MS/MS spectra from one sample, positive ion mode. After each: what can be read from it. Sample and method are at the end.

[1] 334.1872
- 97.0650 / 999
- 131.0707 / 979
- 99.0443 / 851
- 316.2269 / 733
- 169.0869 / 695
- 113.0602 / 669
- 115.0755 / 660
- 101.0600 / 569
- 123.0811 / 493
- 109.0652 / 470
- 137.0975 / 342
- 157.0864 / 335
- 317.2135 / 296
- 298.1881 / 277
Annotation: Tentative composition C15H28NO7+. The call may need more than this one scan. Confidence 0.81. RT 298 s.
Assigned peaks: 97.0650 = C6H9O+; 99.0443 = C5H7O2+; 101.0600 = C5H9O2+; 109.0652 = C7H9O+; 113.0602 = C6H9O2+; 115.0755 = C6H11O2+; 123.0811 = C8H11O+; 131.0707 = C6H11O3+; 157.0864 = C8H13O3+; 169.0869 = C9H13O3+

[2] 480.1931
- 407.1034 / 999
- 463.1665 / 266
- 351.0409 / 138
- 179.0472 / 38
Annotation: Ranked ion formulas (unconfirmed): C29H26N3O4+ (score 0.68, explains 78%); C24H31N3NaO4S+ (score 0.22, explains 84%). Assuming C29H26N3O4+: peaks explained: 463.1665 C29H23N2O4+, 407.1034 C25H15N2O4+. Losses from the precursor: NH3 to 463.1665. RT 265 s.

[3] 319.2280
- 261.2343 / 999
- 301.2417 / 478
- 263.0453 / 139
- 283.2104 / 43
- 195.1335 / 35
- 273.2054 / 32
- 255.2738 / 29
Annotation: Composition C20H31O3+; not identified further. A better scan would help confirm this. Much of the strong signal is not assigned to this ion. RT 309 s.

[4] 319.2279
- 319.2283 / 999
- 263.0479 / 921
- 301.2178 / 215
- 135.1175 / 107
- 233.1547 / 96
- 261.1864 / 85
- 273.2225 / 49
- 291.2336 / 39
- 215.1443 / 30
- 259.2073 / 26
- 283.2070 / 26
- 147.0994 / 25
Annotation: Composition C20H31O3+; not identified further. RT 321 s.

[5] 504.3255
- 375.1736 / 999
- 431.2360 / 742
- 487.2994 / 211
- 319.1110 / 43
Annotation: Tentative composition C29H47NO4P+. Confidence 0.59. RT 311 s.
Assigned peaks: 319.1110 = C17H20O4P+; 375.1736 = C21H28O4P+; 431.2360 = C25H36O4P+ (loss of C4H11N); 487.2994 = C29H44O4P+ (loss of NH3)
Possible structures for C29H43O4P [M+NH4]+ (probability): 0.47 CC(C)(C)c1cc2c(c(C(C)(C)C)c1)OP(=O)(O)Oc1c(cc(C(C)(C)C)cc1C(C)(C)C)C2; 0.53 something else

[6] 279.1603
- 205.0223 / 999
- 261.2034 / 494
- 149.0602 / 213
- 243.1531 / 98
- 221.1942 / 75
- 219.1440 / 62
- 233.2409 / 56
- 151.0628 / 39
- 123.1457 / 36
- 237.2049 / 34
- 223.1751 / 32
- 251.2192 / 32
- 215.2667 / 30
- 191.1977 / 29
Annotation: Composition C16H23O4+; not identified further. A better scan would help confirm this. Much of the strong signal is not assigned to this ion. RT 289 s.

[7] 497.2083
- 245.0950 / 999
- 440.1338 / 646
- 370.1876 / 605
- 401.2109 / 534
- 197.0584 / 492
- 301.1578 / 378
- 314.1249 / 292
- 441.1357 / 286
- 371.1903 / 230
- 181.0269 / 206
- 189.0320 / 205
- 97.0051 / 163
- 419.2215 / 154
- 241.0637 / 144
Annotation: Likely CCC(=O)Nc1cccc(Oc2nc(Nc3ccc(N4CCN(C)CC4)cc3OC)ncc2Cl)c1 (C25H29ClN6O3, [M+H]+). A better scan would help confirm this. Confidence 0.72. RT 258 s.
Assigned peaks: 97.0051 = C2H6ClO2+; 181.0269 = C7H6ClN4+; 189.0320 = C8H10ClO3+; 197.0584 = C8H10ClN4+; 314.1249 = C15H16N5O3+; 370.1876 = C19H24N5O3+
Possible structures for C25H29ClN6O3 [M+H]+ (probability): 0.72 CCC(=O)Nc1cccc(Oc2nc(Nc3ccc(N4CCN(C)CC4)cc3OC)ncc2Cl)c1; 0.28 something else

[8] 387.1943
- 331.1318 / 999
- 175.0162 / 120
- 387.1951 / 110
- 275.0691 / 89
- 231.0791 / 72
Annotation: Ranked ion formulas (unconfirmed): C19H32O6P+ (score 0.43, explains 100%). Losses from the precursor: C4H8 to 331.1318. RT 275 s.

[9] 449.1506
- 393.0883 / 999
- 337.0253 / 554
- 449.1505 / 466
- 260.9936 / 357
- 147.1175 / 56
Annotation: Losses from the precursor: C4H8 to 393.0883. By mass alone: 147.1175 C11H15+. RT 292 s.

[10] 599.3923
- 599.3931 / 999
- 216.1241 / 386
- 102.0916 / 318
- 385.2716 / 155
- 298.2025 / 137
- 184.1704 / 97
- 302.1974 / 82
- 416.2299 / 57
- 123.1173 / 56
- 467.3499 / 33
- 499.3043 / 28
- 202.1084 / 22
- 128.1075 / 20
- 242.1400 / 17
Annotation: Ranked ion formulas (unconfirmed): C31H55N2O9+ (score 0.17, explains 96%). By mass alone: 128.1075 C7H14NO+, 123.1173 C9H15+, 102.0916 C5H12NO+. RT 259 s.

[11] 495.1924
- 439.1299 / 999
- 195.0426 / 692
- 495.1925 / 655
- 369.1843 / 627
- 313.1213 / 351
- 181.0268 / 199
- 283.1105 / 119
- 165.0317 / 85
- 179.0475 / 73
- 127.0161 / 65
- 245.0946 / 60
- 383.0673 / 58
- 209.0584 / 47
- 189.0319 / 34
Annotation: Ranked ion formulas (unconfirmed): C21H37O9P2+ (score 0.59, explains 97%). Top candidate: [M+H]+ of C21H36O9P2. Assuming C21H37O9P2+: fragment formulas: 439.1299 C17H29O9P2+, 383.0673 C13H21O9P2+, 369.1843 C19H30O5P+, 313.1213 C15H22O5P+, 283.1105 C14H20O4P+, 245.0946 C11H18O4P+, 209.0584 C7H14O5P+, 195.0426 C6H12O5P+, 181.0268 C5H10O5P+, 179.0475 C6H12O4P+, 165.0317 C5H10O4P+, 127.0161 C2H8O4P+. Losses from the precursor: C4H8 to 439.1299. RT 278 s.

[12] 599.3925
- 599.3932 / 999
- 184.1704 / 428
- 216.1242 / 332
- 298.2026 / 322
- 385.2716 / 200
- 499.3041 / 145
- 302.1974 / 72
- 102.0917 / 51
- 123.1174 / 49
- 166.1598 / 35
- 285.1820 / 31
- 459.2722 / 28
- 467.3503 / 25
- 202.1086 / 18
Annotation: Ranked ion formulas (unconfirmed): C31H55N2O9+ (score 0.13, explains 95%). By mass alone: 166.1598 C11H20N+, 123.1174 C9H15+, 102.0917 C5H12NO+. RT 269 s.

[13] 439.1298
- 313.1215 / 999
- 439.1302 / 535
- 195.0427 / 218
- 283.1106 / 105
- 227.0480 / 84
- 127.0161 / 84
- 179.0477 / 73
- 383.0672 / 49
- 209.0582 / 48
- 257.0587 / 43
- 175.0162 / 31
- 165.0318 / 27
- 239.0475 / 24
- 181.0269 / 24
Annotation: Ranked ion formulas (unconfirmed): C24H24O6P+ (score 0.18, explains 100%). RT 273 s.

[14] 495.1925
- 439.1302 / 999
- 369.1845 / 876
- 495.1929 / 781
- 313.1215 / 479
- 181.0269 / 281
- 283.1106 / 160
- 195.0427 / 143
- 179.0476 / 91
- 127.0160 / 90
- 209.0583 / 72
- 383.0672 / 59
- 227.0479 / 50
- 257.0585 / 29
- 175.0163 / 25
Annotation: Ranked ion formulas (unconfirmed): C21H37O9P2+ (score 0.60, explains 100%). Top candidate: [M+H]+ of C21H36O9P2. Assuming C21H37O9P2+: fragments: 439.1302 C17H29O9P2+, 383.0672 C13H21O9P2+, 369.1845 C19H30O5P+, 313.1215 C15H22O5P+, 283.1106 C14H20O4P+, 227.0479 C10H12O4P+, 209.0583 C7H14O5P+, 195.0427 C6H12O5P+, 181.0269 C5H10O5P+, 179.0476 C6H12O4P+, 127.0160 C2H8O4P+. Losses from the precursor: C4H8 to 439.1302. RT 267 s.

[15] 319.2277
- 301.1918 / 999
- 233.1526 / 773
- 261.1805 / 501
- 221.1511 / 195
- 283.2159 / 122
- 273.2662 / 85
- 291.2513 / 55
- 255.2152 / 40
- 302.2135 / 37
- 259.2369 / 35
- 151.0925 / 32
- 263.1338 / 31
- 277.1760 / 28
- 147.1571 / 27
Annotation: Composition C20H31O3+; not identified further. A better scan would help confirm this. Much of the strong signal is not assigned to this ion. RT 286 s.

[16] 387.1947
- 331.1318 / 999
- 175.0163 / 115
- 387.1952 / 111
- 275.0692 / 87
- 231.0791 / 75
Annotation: Ranked ion formulas (unconfirmed): C19H32O6P+ (score 0.24, explains 100%). Losses from the precursor: C4H8 to 331.1318. RT 266 s.

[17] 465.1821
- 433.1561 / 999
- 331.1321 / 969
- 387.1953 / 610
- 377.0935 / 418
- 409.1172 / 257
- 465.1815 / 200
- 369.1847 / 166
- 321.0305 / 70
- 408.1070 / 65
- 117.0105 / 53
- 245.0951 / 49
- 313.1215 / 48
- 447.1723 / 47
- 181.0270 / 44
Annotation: Ranked ion formulas (unconfirmed): C22H35KO6P+ (score 0.09, explains 94%). Losses from the precursor: CH4O to 433.1561, C4H8 to 409.1172. RT 265 s.

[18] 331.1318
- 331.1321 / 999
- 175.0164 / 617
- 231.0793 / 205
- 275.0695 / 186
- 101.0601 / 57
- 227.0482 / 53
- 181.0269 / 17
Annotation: Losses from the precursor: C4H8 to 275.0695. By mass alone: 101.0601 C5H9O2+. RT 271 s.

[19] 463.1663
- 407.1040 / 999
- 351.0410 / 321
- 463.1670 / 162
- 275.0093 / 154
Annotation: Ranked ion formulas (unconfirmed): C21H27N4O6S+ (score 0.14, explains 100%). Losses from the precursor: C4H8 to 407.1040. RT 262 s.

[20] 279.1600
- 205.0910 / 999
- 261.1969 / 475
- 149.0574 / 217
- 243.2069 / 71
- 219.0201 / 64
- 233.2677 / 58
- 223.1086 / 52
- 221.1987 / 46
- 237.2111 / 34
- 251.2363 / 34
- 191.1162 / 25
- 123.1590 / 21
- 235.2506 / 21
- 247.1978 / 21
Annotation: Composition C16H23O4+; not identified further. A better scan would help confirm this. Much of the strong signal is not assigned to this ion. RT 296 s.

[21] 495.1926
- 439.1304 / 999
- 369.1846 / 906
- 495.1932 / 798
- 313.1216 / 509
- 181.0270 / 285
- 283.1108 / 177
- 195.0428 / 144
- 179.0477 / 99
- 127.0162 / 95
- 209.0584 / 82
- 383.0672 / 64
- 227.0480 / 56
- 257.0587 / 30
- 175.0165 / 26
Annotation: Ranked ion formulas (unconfirmed): C21H37O9P2+ (score 0.56, explains 98%). Top candidate: [M+H]+ of C21H36O9P2. Assuming C21H37O9P2+: fragment formulas: 439.1304 C17H29O9P2+, 383.0672 C13H21O9P2+, 369.1846 C19H30O5P+, 313.1216 C15H22O5P+, 283.1108 C14H20O4P+, 227.0480 C10H12O4P+, 209.0584 C7H14O5P+, 195.0428 C6H12O5P+, 181.0270 C5H10O5P+, 179.0477 C6H12O4P+, 127.0162 C2H8O4P+. Losses from the precursor: C4H8 to 439.1304. RT 257 s.

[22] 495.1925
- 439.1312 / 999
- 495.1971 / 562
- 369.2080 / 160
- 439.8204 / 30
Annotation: Ranked ion formulas (unconfirmed): C30H27N2O5+ (score 0.24, explains 84%). RT 268 s.

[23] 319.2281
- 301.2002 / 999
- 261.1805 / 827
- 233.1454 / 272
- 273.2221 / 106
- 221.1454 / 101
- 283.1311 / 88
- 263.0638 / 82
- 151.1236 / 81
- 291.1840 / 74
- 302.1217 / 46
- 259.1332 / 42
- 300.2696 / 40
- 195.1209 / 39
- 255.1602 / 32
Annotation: Tentative composition C20H31O3+. Much of the strong signal is not assigned to this ion. RT 294 s.

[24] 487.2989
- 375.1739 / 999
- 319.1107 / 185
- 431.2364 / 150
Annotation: Tentatively CC(C)(C)c1cc2c(c(C(C)(C)C)c1)OP(=O)(O)Oc1c(cc(C(C)(C)C)cc1C(C)(C)C)C2 (C29H43O4P, [M+H]+). Likely class: Organic phosphoric acids and derivatives. Confidence 0.54. RT 319 s.
Assigned peaks: 319.1107 = C17H20O4P+; 375.1739 = C21H28O4P+; 431.2364 = C25H36O4P+ (loss of C4H8)
Possible structures for C29H43O4P [M+H]+ (probability): 0.54 CC(C)(C)c1cc2c(c(C(C)(C)C)c1)OP(=O)(O)Oc1c(cc(C(C)(C)C)cc1C(C)(C)C)C2; 0.04 CC(C)(C)c1ccc2c(C(C)(C)C)c1Cc1c(C(C)(C)C)ccc(c1C(C)(C)C)OP(=O)(O)O2; 0.04 COP1(=O)Oc2c(cc(C(C)(C)C)cc2C(C)(C)C)-c2cc(C(C)(C)C)cc(C(C)(C)C)c2O1; 0.04 CC(C)(C)c1cc2c(c(C(C)(C)C)c1)Cc1c(cc(C(C)(C)C)cc1C(C)(C)C)OP(=O)(O)O2; 0.34 something else

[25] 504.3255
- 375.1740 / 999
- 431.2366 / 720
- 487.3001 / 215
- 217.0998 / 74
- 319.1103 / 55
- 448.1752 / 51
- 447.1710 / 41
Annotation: Tentative composition C29H47NO4P+. Confidence 0.59. RT 322 s.
Assigned peaks: 217.0998 = C10H18O3P+; 319.1103 = C17H20O4P+; 375.1740 = C21H28O4P+; 431.2366 = C25H36O4P+ (loss of C4H11N); 487.3001 = C29H44O4P+ (loss of NH3)
Possible structures for C29H43O4P [M+NH4]+ (probability): 0.47 CC(C)(C)c1cc2c(c(C(C)(C)C)c1)OP(=O)(O)Oc1c(cc(C(C)(C)C)cc1C(C)(C)C)C2; 0.53 something else

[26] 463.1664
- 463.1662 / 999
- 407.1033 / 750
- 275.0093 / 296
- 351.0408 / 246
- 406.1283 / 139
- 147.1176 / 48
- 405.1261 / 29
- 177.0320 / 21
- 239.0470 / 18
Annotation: Losses from the precursor: C4H8 to 407.1033. By mass alone: 147.1176 C11H15+. RT 274 s.

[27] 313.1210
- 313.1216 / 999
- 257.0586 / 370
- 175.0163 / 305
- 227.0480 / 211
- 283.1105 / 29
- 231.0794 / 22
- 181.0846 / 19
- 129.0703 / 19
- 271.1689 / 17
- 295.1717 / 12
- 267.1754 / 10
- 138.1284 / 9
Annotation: Ranked ion formulas (unconfirmed): C15H22O5P+ (score 0.70, explains 76%). Top candidate: [M+H]+ of C15H21O5P. Assuming C15H22O5P+: assigned ions: 283.1105 C14H20O4P+, 257.0586 C11H14O5P+, 231.0794 C10H16O4P+, 227.0480 C10H12O4P+, 175.0163 C6H8O4P+, 129.0703 C10H9+. Losses from the precursor: C4H8 to 257.0586. RT 287 s.

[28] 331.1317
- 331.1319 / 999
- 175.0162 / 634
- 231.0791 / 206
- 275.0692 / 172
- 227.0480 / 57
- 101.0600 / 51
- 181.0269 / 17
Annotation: Tentative composition C15H24O6P+. Confidence 0.50. RT 279 s.
Assigned peaks: 101.0600 = C5H9O2+; 175.0162 = C6H8O4P+; 227.0480 = C10H12O4P+; 231.0791 = C10H16O4P+; 275.0692 = C11H16O6P+ (loss of C4H8); 331.1319 = precursor
Possible structures for C15H23O6P [M+H]+ (probability): 0.15 CCCCOP(=O)(OCC1(CO)COC1)Oc1ccccc1 (in silico); 0.85 something else

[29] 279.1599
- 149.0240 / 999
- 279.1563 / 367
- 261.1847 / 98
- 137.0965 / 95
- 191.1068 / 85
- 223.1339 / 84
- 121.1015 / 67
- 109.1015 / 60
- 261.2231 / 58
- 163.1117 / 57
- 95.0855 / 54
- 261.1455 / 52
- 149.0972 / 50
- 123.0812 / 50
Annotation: Ion C16H23O4+, likely [M+H]+ of C16H22O4; structure open. Likely class: Benzene and substituted derivatives. Confidence 1.00. RT 316 s.
Assigned peaks: 95.0855 = C7H11+; 109.1015 = C8H13+; 121.1015 = C9H13+; 123.0812 = C8H11O+; 137.0965 = C9H13O+; 149.0240 = C8H5O3+; 149.0972 = C10H13O+; 163.1117 = C11H15O+; 191.1068 = C12H15O2+ (loss of C4H8O2); 223.1339 = C13H19O3+ (loss of C3H4O); 279.1563 = precursor
Possible structures for C16H22O4 [M+H]+ (probability): 0.16 Dibutyl phthalate, CCCCOC(=O)c1ccccc1C(=O)OCCCC; 0.07 MEHP, CCCCC(CC)COC(=O)c1ccccc1C(=O)O; 0.06 Octyl hydrogen phthalate, CCCCCCCCOC(=O)c1ccccc1C(=O)O; 0.06 Diisobutyl phthalate, CC(C)COC(=O)c1ccccc1C(=O)OCC(C)C; 0.03 Di-tert-butyl phthalate, CC(C)(C)OC(=O)c1ccccc1C(=O)OC(C)(C)C; 0.62 something else

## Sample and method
Organism: Homo sapiens
MS platform: LTQ Velos ETD
Sample: material: cerebrospinal fluid; method: lipidomics LC-MS/MS positive mode; clinical group: reference population (no known metabolic disease)
Study: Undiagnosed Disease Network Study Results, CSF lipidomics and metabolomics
